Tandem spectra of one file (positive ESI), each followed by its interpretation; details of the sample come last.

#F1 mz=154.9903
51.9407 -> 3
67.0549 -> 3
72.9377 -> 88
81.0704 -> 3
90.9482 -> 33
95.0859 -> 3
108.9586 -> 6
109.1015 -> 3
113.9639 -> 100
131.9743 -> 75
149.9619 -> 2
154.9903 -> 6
Likely inorganic or metal-containing ion. Confidence 0.80. It comes off at 5.9 min.

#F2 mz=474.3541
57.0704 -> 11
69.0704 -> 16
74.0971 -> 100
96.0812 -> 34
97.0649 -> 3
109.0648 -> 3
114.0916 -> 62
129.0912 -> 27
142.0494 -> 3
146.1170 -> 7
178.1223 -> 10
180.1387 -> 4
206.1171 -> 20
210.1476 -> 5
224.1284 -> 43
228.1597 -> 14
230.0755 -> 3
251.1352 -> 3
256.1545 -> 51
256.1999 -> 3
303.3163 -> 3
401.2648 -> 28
Ion formula probably C24H48N3O6+. Confidence 0.55. It comes off at 5.9 min.
Peak formulas, by exact mass: 401.2648 C20H37N2O6+ (C4H11N lost) | 256.1545 C13H22NO4+ | 228.1597 C12H22NO3+ | 224.1284 C12H18NO3+ | 178.1223 C11H16NO+ | 146.1170 C7H16NO2+ | 129.0912 C7H13O2+ | 114.0916 C6H12NO+ | 96.0812 C6H10N+ | 74.0971 C4H12N+ | 69.0704 C5H9+ | 57.0704 C4H9+

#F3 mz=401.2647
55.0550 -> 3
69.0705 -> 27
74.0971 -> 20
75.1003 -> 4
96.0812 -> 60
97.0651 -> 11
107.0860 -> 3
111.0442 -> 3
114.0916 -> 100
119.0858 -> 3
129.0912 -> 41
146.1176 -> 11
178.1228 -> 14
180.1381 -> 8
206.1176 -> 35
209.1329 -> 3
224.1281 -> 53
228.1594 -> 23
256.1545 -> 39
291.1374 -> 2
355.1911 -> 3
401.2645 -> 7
Tentatively COC(=O)CCCCCNC(=O)CCCCC(=O)NCCCCCC(=O)OC (C20H36N2O6, [M+H]+). Class: Fatty Acyls. Confidence 0.61. It comes off at 5.9 min.
Candidates for C20H36N2O6 [M+H]+, with the chance of each: COC(=O)CCCCCNC(=O)CCCCC(=O)NCCCCCC(=O)OC 0.61 | none of these 0.39
Peak formulas, by exact mass: 401.2645 C20H37N2O6+ (precursor) | 256.1545 C13H22NO4+ | 228.1594 C12H22NO3+ | 224.1281 C12H18NO3+ | 206.1176 C12H16NO2+ | 180.1381 C11H18NO+ | 178.1228 C11H16NO+ | 146.1176 C7H16NO2+ | 129.0912 C7H13O2+ | 114.0916 C6H12NO+ | 97.0651 C6H9O+ | 96.0812 C6H10N+ | 74.0971 C4H12N+ | 69.0705 C5H9+

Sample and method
Source given for the study: environmental samples
Mass spectrometer: Q Exactive
Setting: shipboard incubation experiment
Material: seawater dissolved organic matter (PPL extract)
Method: LC-MS/MS positive mode, Q Exactive
Project: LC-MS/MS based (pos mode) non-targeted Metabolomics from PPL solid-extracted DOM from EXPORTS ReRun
